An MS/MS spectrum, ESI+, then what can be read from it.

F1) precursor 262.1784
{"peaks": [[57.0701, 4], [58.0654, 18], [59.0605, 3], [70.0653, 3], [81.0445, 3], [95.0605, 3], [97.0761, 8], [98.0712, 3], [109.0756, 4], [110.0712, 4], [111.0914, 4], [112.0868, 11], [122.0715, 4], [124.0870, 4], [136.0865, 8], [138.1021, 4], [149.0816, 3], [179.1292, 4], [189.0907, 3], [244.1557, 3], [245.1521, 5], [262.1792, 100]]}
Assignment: Losses from the precursor: NH3 to 245.1521. Low-mass fragments fit 112.0868 C5H10N3+, 111.0914 C6H11N2+, 98.0712 C4H8N3+, 97.0761 C5H9N2+, 70.0653 C4H8N+, 59.0605 C2H7N2+, 58.0654 C3H8N+, 57.0701 C4H9+. Retention 11.5 min.

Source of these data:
Source given for the study: built environment
MS platform: Q Exactive
Material: linoleum surface swab
Extract: 50% ethanol
Surface location: floor_by_exit
Method: C18 positive ESI Q Exactive Plus
Setting: teaching building
Project: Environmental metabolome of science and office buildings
